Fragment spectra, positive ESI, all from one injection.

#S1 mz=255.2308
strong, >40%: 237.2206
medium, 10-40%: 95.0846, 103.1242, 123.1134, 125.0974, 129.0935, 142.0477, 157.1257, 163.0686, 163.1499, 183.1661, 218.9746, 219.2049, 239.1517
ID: C16H31O2+; most likely C16H30O2 as [M+H]+. No structure assigned. Much of the strong signal is not assigned to this ion. Elutes at 53 s.

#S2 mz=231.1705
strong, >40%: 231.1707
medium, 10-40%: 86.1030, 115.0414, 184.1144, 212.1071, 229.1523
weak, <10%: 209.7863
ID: The ion is C11H23N2O3+. A better scan would help confirm this. Elutes at 75 s.

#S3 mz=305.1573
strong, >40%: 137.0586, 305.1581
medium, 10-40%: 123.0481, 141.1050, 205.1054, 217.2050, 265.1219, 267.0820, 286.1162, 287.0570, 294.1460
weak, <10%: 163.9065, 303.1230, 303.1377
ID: The ion is C12H26NaO7+. Another ion of the same compound would help confirm this. Elutes at 128 s.

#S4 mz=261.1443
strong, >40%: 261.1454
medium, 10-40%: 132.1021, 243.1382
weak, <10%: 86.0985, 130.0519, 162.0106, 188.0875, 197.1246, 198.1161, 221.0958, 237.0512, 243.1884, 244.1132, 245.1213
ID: [M+H]+ of C11H20N2O5; a weak lead is gamma-Glutamylleucine, CC(C)CC(NC(=O)CCC(N)C(=O)O)C(=O)O or something close to it. Elutes at 87 s.

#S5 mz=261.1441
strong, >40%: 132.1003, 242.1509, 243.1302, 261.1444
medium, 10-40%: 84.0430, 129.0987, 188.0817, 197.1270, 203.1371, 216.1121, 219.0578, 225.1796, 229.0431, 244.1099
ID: C11H21N2O5+; most likely C11H20N2O5 as [M+H]+. No structure assigned. Elutes at 51 s.

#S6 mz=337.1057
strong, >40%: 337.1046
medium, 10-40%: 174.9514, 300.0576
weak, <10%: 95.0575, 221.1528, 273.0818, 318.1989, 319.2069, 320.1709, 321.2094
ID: Tentative composition C18H18NaO5+. Another ion of the same compound would help confirm this. Elutes at 92 s.

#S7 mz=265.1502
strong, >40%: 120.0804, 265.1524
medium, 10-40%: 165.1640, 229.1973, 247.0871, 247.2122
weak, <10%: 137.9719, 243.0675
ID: No formula scored well. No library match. Elutes at 120 s.

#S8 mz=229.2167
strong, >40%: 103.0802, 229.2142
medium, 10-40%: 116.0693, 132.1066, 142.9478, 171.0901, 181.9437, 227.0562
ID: Tentative composition C14H29O2+. A better scan would help confirm this. Elutes at 119 s.

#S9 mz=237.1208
strong, >40%: 95.0859 [C7H11+ loss of C5H6N2O3], 97.1011 [C7H13+ loss of C5H4N2O3], 166.0805, 191.1300, 237.1199
medium, 10-40%: 166.1628
ID: Tentative composition C12H17N2O3+. A better scan would help confirm this. Estimated probability 0.64. Elutes at 88 s.
Ranked candidates for C12H16N2O3 [M+H]+: Ala-phe, CC(N)C(=O)NC(Cc1ccccc1)C(=O)O: 0.15; not listed: 0.85

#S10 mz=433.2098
strong, >40%: 188.0706 [C11H10NO2+], 205.0974 [C11H13N2O2+], 227.0803 [C13H11N2O2+]
medium, 10-40%: 160.0802, 189.0745, 303.0782, 317.1912
weak, <10%: 145.0808, 190.0736, 206.1043, 207.0983 [C7H15N2O5+], 347.1940, 373.2294, 431.1954
ID: C21H29N4O6+; most likely C21H28N4O6 as [M+H]+. No structure assigned. A better scan would help confirm this. Estimated probability 0.84. Elutes at 86 s.

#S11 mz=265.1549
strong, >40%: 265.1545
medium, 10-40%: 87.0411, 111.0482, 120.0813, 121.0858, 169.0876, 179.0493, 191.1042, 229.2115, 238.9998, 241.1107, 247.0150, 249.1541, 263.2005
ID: The ion is C14H21N2O3+. A better scan would help confirm this. Much of the strong signal is not assigned to this ion. Elutes at 123 s.

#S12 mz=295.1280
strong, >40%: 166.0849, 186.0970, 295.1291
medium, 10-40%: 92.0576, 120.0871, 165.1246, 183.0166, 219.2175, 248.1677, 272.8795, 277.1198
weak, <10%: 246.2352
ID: Tentative composition C14H19N2O5+. A better scan would help confirm this. Elutes at 92 s.

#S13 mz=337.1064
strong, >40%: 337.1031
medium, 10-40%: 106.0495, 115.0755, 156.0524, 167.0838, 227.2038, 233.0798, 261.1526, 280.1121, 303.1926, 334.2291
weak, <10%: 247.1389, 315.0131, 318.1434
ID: Tentative composition C18H18NaO5+. Another ion of the same compound would help confirm this. Elutes at 126 s.

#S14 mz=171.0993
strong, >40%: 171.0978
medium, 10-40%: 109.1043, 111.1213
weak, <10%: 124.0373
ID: Tentative composition C7H16NaO3+. A better scan would help confirm this. Elutes at 113 s.

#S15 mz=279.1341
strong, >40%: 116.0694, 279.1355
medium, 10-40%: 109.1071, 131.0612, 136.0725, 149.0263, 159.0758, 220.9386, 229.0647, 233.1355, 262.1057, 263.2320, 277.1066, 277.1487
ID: Tentative composition C14H19N2O4+. A better scan would help confirm this. Elutes at 73 s.

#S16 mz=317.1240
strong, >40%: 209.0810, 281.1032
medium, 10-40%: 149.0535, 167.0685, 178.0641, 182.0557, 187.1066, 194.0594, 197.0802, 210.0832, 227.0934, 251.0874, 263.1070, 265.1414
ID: Losses from the precursor: 2 H2O to 281.1032. Tentative formulas, best first: C15H17N4O4+ (69% of fragment height). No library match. Elutes at 135 s.

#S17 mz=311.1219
strong, >40%: 182.0824, 311.1250 [precursor]
medium, 10-40%: 110.1030, 123.0444 [C7H7O2+ loss of C7H12N2O4], 130.0567, 136.0721, 137.0806 [C5H13O4+ loss of C9H6N2O2], 165.0515 [C4H9N2O5+ loss of C10H10O], 166.0579, 171.1370, 183.0786 [C13H11O+ loss of CH8N2O5], 210.9036, 212.1123, 293.2129
ID: Likely Glutamyltyrosine, NC(CCC(=O)NC(Cc1ccc(O)cc1)C(=O)O)C(=O)O or a close isomer (C14H18N2O6, [M+H]+). Estimated probability 0.75. Elutes at 53 s.
Ranked candidates for C14H18N2O6 [M+H]+: Glutamyltyrosine, NC(CCC(=O)NC(Cc1ccc(O)cc1)C(=O)O)C(=O)O: 0.42; alpha-Glutamyl-Tyrosine, NC(CCC(=O)O)C(=O)NC(Cc1ccc(O)cc1)C(=O)O: 0.08; not listed: 0.50

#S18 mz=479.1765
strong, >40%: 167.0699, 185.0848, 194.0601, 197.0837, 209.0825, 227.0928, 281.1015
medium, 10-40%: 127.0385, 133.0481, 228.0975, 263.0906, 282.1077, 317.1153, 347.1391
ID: The ion is C20H31O13+. A better scan would help confirm this. Elutes at 136 s.

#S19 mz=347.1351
strong, >40%: 185.0810 [C9H13O4+ loss of C6H10O5]
medium, 10-40%: 186.0826, 187.1113 [C13H15O+ loss of C2H8O8], 215.1092, 345.2186
weak, <10%: 110.0591, 118.0869, 125.0618, 153.0565, 237.0814, 246.1478, 293.1130, 313.2151, 328.2105
ID: C15H23O9+; most likely C15H22O9 as [M+H]+. No structure assigned. A better scan would help confirm this. Estimated probability 0.90. Elutes at 130 s.

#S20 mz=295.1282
strong, >40%: 166.0859 [C9H12NO2+ loss of C5H7NO3], 295.1279 [precursor]
medium, 10-40%: 120.0789
weak, <10%: 115.0839, 121.0837, 136.0743 [C8H10NO+ loss of C6H9NO4], 167.0815 [C8H11N2O2+ loss of C6H8O3], 171.1003 [C9H15O3+ loss of C5H4N2O2], 181.1652, 247.1259, 252.9737, 278.1035 [C14H16NO5+ loss of NH3], 281.1866, 293.1309
ID: [M+H]+ of C14H18N2O5; a weak lead is Glutamylphenylalanine, NC(CCC(=O)NC(Cc1ccccc1)C(=O)O)C(=O)O or something close to it. Likely class: Carboxylic acids and derivatives. Estimated probability 0.65. Elutes at 117 s.
Ranked candidates for C14H18N2O5 [M+H]+: Glutamylphenylalanine, NC(CCC(=O)NC(Cc1ccccc1)C(=O)O)C(=O)O: 0.43; 4-amino-4-[(1-carboxy-2-phenylethyl)carbamoyl]butanoic acid, NC(CCC(=O)O)C(=O)NC(Cc1ccccc1)C(=O)O: 0.04; not listed: 0.53

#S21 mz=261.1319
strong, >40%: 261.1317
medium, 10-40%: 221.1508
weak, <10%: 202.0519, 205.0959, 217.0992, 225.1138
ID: Tentative composition C10H22NaO6+. Another ion of the same compound would help confirm this. Elutes at 110 s.

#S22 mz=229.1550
strong, >40%: 229.1558 [precursor]
medium, 10-40%: 85.1016 [C6H13+ loss of C5H8N2O3], 116.0709 [C5H10NO2+ loss of C6H11NO], 117.0682
weak, <10%: 132.1031
ID: C11H21N2O3+; most likely C11H20N2O3 as [M+H]+. No structure assigned. Likely class: Carboxylic acids and derivatives. A better scan would help confirm this. Estimated probability 0.89. Elutes at 105 s.

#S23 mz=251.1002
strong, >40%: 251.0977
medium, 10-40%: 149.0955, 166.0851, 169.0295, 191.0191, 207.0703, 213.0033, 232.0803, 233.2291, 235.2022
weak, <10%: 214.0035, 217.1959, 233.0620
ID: Tentative composition C10H16N2NaO4+. Another ion of the same compound would help confirm this. Elutes at 72 s.

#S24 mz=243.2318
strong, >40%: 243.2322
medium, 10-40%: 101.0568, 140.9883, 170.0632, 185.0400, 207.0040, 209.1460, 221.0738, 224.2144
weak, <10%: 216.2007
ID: Tentative composition C15H31O2+. Elutes at 92 s.

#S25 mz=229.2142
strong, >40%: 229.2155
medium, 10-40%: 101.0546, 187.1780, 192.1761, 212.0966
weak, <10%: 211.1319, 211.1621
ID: Tentative composition C14H29O2+. A better scan would help confirm this. Elutes at 118 s.

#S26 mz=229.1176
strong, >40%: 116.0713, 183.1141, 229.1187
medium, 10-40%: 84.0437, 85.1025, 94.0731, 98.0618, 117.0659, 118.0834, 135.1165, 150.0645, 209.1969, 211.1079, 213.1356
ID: The ion is C10H17N2O4+. A better scan would help confirm this. Elutes at 82 s.

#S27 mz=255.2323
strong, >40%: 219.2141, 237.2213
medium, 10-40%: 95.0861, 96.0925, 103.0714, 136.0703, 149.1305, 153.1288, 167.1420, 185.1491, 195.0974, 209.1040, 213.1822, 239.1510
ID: C16H31O2+; most likely C16H30O2 as [M+H]+. No structure assigned. Elutes at 121 s.

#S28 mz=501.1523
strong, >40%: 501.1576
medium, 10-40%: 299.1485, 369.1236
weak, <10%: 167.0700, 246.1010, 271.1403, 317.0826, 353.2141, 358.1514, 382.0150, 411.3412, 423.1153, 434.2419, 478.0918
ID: Tentative composition C20H30NaO13+. A better scan would help confirm this. Elutes at 132 s.

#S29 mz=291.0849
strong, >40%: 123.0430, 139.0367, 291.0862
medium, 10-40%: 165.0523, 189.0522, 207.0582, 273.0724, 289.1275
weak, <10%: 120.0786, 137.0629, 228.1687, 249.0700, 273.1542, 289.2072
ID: C15H15O6+; most likely C15H14O6 as [M+H]+. No structure assigned. Much of the strong signal is not assigned to this ion. Elutes at 123 s.

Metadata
Organism: Homo sapiens
Instrument: maXis
Study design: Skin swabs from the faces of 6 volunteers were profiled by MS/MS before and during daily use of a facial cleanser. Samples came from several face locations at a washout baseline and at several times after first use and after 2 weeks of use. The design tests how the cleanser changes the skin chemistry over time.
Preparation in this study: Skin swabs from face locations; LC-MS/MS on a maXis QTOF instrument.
Run details: treatment: Colgate facial cleanser; time: day 14, 4 hours after use; material: facial skin swab
Data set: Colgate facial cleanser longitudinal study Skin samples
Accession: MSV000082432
